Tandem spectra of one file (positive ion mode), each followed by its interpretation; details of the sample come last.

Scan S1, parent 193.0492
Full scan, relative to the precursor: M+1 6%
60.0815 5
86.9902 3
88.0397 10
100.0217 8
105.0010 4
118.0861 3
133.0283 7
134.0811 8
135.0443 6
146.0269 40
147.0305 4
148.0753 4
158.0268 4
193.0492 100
The ion is C10H9O4+. This ion alone may not settle the call. It comes off at 1.9 min. CE 30.

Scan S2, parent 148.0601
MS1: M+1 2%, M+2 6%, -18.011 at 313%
65.0391 10
84.0448 100 C4H6NO+ (CH2O2 + H2O lost)
84.0810 15
88.0397 6 C3H6NO2+ (C2H4O2 lost)
89.9403 6
93.0339 5
97.0080 6
102.0375 8
102.0552 39 C4H8NO2+ (CH2O2 lost)
121.0285 67
130.0497 44 C5H8NO3+ (H2O lost)
130.0859 9
130.9662 3
148.0601 10 C5H10NO4+ (precursor)
[M+H]+ of C5H9NO4, probably glutamic acid, NC(CCC(=O)O)C(=O)O. Class: Carboxylic acids and derivatives. It comes off at 1.9 min. CE 30.
Structure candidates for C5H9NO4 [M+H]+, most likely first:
  glutamic acid, NC(CCC(=O)O)C(=O)O (87%)
  not listed (13%)

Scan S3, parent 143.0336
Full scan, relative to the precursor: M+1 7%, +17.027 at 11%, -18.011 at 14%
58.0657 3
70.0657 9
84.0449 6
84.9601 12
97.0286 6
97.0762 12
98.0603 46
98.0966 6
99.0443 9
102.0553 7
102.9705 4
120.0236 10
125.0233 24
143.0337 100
Mass differences fit H2O to 125.0233, CO2 to 99.0443, CH2O2 to 97.0286. Low-mass fragments fit 125.0233 C6H5O3+, 99.0443 C5H7O2+, 97.0286 C5H5O2+. It comes off at 1.9 min. CE 30.

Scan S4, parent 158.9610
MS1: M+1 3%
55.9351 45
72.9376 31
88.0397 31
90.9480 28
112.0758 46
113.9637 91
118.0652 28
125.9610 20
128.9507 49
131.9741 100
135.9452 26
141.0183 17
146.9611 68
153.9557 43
Reads as inorganic or metal-containing ion. It comes off at 1.9 min. CE 30.

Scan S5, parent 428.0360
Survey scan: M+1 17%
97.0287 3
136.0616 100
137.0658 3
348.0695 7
[M+H]+ of C10H15N5O10P2; best candidate, uncertain: Adenosine 5'-diphosphate, Nc1ncnc2c1ncn2C1OC(COP(=O)(O)OP(=O)(O)O)C(O)C1O. Class: Purine nucleotides. It comes off at 1.9 min. CE 30.
Structure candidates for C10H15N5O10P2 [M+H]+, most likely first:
  Adenosine 5'-diphosphate, Nc1ncnc2c1ncn2C1OC(COP(=O)(O)OP(=O)(O)O)C(O)C1O (69%)
  Adenosine 3',5'-diphosphate, Nc1ncnc2c1ncn2C1OC(COP(=O)(O)O)C(OP(=O)(O)O)C1O (5%)
  not listed (26%)

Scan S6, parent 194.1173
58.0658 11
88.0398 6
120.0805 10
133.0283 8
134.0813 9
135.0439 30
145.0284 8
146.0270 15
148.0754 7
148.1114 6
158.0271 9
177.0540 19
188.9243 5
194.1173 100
C11H16NO2+; most likely C11H15NO2 as [M+H]+. No structure assigned. The spectrum may be mixed. It comes off at 1.9 min. CE 30.

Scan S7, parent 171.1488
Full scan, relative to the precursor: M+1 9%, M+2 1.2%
55.0549 4 C4H7+
72.0449 30 C3H6NO+ (C6H13N lost)
83.0860 8 C6H11+ (C3H8N2O lost)
84.0447 13 C4H6NO+ (C5H13N lost)
89.0713 59 C3H9N2O+ (C6H10 lost)
89.9402 4
112.0759 10 C6H10NO+ (C3H9N lost)
126.0550 5
126.0913 4 C7H12NO+ (C2H7N lost)
130.0498 16
130.9662 9
148.9768 30
154.0858 10
171.1491 100 C9H19N2O+ (precursor)
Tentative composition C9H19N2O+. It comes off at 1.9 min. CE 30.
Structure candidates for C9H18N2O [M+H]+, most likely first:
  3-Cyclohexyl-1,1-dimethylurea, CN(C)C(=O)NC1CCCCC1 (39%)
  not listed (61%)

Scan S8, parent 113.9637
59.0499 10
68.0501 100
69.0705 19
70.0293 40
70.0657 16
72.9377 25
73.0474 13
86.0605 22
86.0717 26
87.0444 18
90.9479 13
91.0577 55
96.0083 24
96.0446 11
No confident match or formula. The spectrum may be mixed. It comes off at 1.9 min. CE 30.

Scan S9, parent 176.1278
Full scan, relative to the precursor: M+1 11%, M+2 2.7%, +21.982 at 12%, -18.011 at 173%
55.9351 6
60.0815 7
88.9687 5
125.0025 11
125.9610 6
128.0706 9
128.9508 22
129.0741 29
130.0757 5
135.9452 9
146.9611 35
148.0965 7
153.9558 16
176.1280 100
Tentative composition C8H18NO3+. It comes off at 1.9 min. CE 30.

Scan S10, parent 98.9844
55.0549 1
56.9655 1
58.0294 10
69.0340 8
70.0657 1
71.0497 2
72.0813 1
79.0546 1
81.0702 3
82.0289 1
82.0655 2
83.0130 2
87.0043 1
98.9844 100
No confident match or formula. It comes off at 1.9 min. CE 30.

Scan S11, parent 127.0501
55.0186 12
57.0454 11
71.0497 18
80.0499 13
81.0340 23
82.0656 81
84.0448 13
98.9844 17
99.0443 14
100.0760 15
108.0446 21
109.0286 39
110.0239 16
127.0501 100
C5H7N2O2+; most likely C5H6N2O2 as [M+H]+. No structure assigned. The spectrum may be mixed. It comes off at 1.9 min. CE 30.

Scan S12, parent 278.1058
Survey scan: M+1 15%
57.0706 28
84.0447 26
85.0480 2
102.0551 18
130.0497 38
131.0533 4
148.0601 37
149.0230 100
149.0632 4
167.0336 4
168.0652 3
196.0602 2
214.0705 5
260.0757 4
[M+H]+ of C10H16N2O7, probably .gamma.-Glutamyl-L-glutamic Acid, NC(CCC(=O)NC(CCC(=O)O)C(=O)O)C(=O)O. Class: Carboxylic acids and derivatives. What was isolated is the M+1 isotope of that ion. It comes off at 1.9 min. CE 30.

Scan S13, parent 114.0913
59.0498 15 C3H7O+ (C3H5N lost)
68.0500 64 C4H6N+ (C2H6O lost)
69.0341 7 C4H5O+ (C2H7N lost)
69.0704 19 C5H9+ (CH3NO lost)
70.0293 22 C3H4NO+ (C3H8 lost)
70.0657 17 C4H8N+ (C2H4O lost)
72.9376 14
86.0604 18 C4H8NO+ (C2H4 lost)
86.0716 17
87.0444 24
90.9480 9
91.0577 39
96.0083 13
114.0914 100 C6H12NO+ (precursor)
C6H12NO+; most likely C6H11NO as [M+H]+. No structure assigned. The spectrum may be mixed. It comes off at 1.9 min. CE 30.
Structure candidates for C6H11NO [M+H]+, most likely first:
  Caprolactam, OC1=NCCCCC1 (35%)
  2-hydroxyhexanenitrile, CCCCC(O)C#N (4%)
  not listed (61%)

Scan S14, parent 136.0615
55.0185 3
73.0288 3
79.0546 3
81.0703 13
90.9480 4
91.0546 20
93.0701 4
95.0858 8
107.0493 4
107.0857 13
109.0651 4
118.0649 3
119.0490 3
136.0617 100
Tentative composition C5H6N5+. Possibly formed in the source. The spectrum may be mixed. It comes off at 1.9 min. CE 30.

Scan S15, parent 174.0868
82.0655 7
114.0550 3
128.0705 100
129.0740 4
Tentative composition C6H12N3O3+. This scan alone may not settle the call. The spectrum may be mixed. It comes off at 1.9 min. CE 30.

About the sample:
Organism: Mus musculus
MS platform: Thermo Q Exactive Orbitrap
Run details: time: day 21 after surgery; material: kidney; strain: C57BL/6; method: positive mode; treatment: unilateral ischemia-reperfusion (UIR); chromatography: Reversed phase; ACQUITY UPLC® HSS T3 column
Dataset: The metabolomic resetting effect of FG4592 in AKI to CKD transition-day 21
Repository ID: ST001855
